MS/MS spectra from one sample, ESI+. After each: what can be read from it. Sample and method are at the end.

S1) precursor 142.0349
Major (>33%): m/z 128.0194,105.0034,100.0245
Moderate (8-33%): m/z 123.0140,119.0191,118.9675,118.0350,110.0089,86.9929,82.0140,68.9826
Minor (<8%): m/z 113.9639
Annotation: Neutral losses: CH4O to 110.0089, C2H2O to 100.0245, C2H4O2 to 82.0140.

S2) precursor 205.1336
Major (>33%): m/z 105.0700 [C8H9+],58.0657 [C3H8N+]
Moderate (8-33%): m/z 205.1340 [C12H17N2O+ precursor],190.9965,163.1121 [C11H15O+ (loss of CH2N2)],149.0237,122.0966 [C8H12N+ (loss of C4H5NO)],105.0034,84.9599
Minor (<8%): m/z 191.0403,176.9809,175.0016,173.0303,160.9795,121.0648 [C8H9O+ (loss of C4H8N2)],57.0704 [C4H9+]
Annotation: C12H17N2O+; most likely C12H16N2O as [M+H]+. No structure assigned. (p = 0.80).

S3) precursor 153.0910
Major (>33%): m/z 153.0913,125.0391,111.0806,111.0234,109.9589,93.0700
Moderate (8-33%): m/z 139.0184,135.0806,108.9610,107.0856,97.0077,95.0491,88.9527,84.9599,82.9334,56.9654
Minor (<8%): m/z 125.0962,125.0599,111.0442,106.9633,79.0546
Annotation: The ion is C9H13O2+. Some main peaks are unassigned, so the spectrum may be mixed.

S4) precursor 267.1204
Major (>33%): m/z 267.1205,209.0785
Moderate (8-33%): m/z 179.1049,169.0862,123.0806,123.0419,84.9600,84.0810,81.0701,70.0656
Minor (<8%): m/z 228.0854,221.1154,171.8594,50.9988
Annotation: Neutral losses: CH2O2 to 221.1154. Fragments with one fitting formula: 169.0862 C9H13O3+, 123.0806 C8H11O+, 84.0810 C5H10N+, 81.0701 C6H9+, 70.0656 C4H8N+. Often a marker: 84.0810 (lysine or pipecolate immonium), 70.0656 (proline immonium); isomers are possible.

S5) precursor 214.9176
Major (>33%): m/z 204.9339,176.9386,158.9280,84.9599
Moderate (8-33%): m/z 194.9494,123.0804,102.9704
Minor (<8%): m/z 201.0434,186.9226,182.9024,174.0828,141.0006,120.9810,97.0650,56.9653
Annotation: Likely inorganic or metal-containing ion. (p = 0.80).

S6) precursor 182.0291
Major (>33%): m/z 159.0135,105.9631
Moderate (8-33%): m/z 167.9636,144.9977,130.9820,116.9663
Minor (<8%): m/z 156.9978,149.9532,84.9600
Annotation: Likely inorganic or metal-containing ion. (p = 0.80).

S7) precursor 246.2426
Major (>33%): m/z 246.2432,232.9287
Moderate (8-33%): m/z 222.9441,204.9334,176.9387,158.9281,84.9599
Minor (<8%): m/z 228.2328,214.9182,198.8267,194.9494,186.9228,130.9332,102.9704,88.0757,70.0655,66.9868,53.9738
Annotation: Ion formula probably C14H32NO2+. This spectrum alone may not be enough to confirm it. Some main peaks are unassigned, so the spectrum may be mixed.

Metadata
Mass spectrometer: Q Exactive
Preparation in this study: Chemical standards in a well plate, analysed on a Q Exactive in positive mode.
Run type: standard
Method: Q Exactive, positive mode
Study: MSMS-Chooser - GNPS00001
Repository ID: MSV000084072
